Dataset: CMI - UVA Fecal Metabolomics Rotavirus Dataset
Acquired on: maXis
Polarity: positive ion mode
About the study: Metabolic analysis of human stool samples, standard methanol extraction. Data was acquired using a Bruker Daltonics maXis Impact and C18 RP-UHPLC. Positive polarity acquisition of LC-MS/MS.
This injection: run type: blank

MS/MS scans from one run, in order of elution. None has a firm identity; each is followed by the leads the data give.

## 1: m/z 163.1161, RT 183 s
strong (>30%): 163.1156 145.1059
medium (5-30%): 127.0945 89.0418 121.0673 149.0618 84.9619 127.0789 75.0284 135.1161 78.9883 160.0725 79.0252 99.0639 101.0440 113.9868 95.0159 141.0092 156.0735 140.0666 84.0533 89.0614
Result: Mass differences fit H2O to 145.1059, 2 H2O to 127.0945.

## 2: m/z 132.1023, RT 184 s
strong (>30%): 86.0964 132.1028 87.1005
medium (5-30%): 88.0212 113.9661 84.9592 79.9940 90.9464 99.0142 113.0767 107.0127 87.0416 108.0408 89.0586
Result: Ion C6H14NO2+, likely [M+H]+ of C6H13NO2; structure open. This scan alone may not settle the call.
Chance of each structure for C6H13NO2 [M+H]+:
9% 2-(propylamino)propanoic acid, CCCNC(C)C(=O)O
8% Leucine, CC(C)CC(N)C(=O)O
83% something else
Peak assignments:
86.0964 = C5H12N+ loss of CH2O2
132.1028 = C6H14NO2+ precursor

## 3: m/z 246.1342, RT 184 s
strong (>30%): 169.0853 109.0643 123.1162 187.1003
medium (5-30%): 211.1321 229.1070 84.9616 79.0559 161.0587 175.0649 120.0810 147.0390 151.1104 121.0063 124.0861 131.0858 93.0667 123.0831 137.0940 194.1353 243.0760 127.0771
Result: Tentative composition C11H20NO5+.

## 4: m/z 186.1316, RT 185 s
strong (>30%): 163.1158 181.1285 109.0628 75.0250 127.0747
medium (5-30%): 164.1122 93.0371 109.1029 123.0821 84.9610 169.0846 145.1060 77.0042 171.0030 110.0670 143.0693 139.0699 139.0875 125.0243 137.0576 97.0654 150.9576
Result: Not annotated.

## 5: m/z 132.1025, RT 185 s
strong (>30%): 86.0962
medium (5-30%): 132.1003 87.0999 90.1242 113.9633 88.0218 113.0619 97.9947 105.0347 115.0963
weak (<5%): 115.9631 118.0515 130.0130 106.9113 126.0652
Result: Ion C6H14NO2+, likely [M+H]+ of C6H13NO2; structure open. This scan alone may not settle the call.
Chance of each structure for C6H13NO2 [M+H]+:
9% 2-(propylamino)propanoic acid, CCCNC(C)C(=O)O
8% Leucine, CC(C)CC(N)C(=O)O
83% something else
Peak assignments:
86.0962 = C5H12N+ loss of CH2O2

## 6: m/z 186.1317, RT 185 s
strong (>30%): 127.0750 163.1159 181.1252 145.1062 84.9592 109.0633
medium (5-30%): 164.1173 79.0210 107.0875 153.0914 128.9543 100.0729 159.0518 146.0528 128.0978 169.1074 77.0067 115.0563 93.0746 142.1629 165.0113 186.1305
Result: No annotation.

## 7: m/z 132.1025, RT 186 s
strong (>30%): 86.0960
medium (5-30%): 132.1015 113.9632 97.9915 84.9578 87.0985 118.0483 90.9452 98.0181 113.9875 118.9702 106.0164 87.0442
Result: Ion C6H14NO2+, likely [M+H]+ of C6H13NO2; structure open. Class: Carboxylic acids and derivatives. This scan alone may not settle the call.
Chance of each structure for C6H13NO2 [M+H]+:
7% Leucine, CC(C)CC(N)C(=O)O
4% Isoleucine, CCC(C)C(N)C(=O)O
3% 3-aminopentan-3-yl formate, CCC(N)(CC)OC=O
86% something else
Peak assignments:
86.0960 = C5H12N+ loss of CH2O2
87.0442 = C4H7O2+ loss of C2H7N
132.1015 = C6H14NO2+ precursor

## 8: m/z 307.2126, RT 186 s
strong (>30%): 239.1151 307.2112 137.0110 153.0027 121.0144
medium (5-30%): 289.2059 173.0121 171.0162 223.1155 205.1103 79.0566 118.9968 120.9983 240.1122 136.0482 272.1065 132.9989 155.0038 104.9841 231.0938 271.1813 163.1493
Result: Unassigned.

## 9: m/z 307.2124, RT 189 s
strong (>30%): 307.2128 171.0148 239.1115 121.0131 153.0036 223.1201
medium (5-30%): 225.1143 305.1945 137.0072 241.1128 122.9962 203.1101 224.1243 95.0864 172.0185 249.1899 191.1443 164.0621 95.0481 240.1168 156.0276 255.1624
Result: Low-mass fragments fit 95.0864 C7H11+.

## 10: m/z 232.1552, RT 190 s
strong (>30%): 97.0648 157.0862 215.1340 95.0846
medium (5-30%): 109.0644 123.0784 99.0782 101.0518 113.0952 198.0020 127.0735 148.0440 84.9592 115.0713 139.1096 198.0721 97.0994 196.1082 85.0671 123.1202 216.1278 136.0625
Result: Composition C11H22NO4+; not identified further. Some main peaks are unassigned, so the spectrum may be mixed.

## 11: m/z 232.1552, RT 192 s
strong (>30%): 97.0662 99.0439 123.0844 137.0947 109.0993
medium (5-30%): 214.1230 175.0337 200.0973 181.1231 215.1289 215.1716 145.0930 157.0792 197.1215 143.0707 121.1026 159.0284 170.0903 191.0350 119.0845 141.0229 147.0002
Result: Tentative composition C11H22NO4+. Some main peaks are unassigned, so the spectrum may be mixed.

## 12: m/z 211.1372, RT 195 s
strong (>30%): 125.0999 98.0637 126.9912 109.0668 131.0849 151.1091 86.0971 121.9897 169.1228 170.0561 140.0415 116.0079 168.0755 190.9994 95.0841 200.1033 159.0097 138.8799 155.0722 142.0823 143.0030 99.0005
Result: Not annotated.

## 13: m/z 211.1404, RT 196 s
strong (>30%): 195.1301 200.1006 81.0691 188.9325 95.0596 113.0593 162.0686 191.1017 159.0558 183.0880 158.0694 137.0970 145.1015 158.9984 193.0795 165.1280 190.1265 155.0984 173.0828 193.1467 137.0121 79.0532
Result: Not annotated.

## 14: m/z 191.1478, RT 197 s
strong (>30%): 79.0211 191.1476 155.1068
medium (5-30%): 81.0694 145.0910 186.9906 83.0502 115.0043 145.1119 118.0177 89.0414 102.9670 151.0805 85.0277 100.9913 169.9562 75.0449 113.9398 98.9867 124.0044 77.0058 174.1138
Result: Tentative composition C10H23OS+. This scan alone may not settle the call. Some main peaks are unassigned, so the spectrum may be mixed.

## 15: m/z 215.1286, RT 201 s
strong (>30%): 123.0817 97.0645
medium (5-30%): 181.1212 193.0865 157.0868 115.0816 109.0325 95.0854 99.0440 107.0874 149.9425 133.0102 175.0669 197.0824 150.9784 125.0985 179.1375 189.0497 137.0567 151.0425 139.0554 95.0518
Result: Tentative composition C11H19O4+.
Peak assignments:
95.0854 = C7H11+ loss of C4H8O4
97.0645 = C6H9O+ loss of C5H10O3
99.0440 = C5H7O2+ loss of C6H12O2
123.0817 = C8H11O+ loss of C3H8O3
157.0868 = C8H13O3+ loss of C3H6O

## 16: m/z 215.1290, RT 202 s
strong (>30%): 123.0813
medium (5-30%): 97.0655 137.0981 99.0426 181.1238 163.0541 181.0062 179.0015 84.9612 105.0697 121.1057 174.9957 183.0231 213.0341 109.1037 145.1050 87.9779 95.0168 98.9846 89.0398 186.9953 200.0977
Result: Tentative composition C11H19O4+.
Peak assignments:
89.0398 = C7H5+ loss of C4H14O4
97.0655 = C6H9O+ loss of C5H10O3
105.0697 = C8H9+ loss of C3H10O4
123.0813 = C8H11O+ loss of C3H8O3

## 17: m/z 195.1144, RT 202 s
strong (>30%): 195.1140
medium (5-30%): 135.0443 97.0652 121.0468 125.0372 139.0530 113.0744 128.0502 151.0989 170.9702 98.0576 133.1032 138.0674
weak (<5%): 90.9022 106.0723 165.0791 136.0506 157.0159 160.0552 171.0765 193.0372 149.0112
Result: Tentative composition C10H15N2O2+. The call may need more than this one scan.

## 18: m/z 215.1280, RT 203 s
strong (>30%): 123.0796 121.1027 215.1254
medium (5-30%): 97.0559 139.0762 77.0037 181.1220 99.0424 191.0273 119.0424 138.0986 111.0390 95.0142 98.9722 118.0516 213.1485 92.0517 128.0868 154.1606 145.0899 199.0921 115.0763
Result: Tentative composition C11H19O4+. This scan alone may not settle the call.

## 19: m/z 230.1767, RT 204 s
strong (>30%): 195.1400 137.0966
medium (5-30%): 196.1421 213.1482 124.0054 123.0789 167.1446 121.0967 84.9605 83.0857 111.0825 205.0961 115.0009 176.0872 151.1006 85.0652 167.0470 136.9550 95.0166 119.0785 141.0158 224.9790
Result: Tentative composition C12H24NO3+.

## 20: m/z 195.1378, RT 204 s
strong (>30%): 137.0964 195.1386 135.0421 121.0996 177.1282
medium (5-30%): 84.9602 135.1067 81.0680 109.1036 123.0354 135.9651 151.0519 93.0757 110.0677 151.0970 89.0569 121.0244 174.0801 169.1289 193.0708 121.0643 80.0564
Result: Tentative composition C12H19O2+.

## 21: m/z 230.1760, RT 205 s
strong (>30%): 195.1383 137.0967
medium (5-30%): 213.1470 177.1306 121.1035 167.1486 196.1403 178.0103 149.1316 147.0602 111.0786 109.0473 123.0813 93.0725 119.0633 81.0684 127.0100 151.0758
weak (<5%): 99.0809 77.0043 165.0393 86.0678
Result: Composition C12H24NO3+; not identified further. This scan alone may not settle the call.
Peak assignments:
99.0809 = C6H11O+ loss of C6H13NO2
123.0813 = C8H11O+ loss of C4H13NO2
137.0967 = C9H13O+ loss of C3H11NO2
195.1383 = C12H19O2+ loss of H2O + NH3

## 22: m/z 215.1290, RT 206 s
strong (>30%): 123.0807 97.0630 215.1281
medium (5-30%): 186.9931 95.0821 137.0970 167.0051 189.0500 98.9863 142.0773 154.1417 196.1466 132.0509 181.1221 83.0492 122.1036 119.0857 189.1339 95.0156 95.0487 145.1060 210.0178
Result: Tentative composition C11H19O4+. This scan alone may not settle the call. Some main peaks are unassigned, so the spectrum may be mixed.
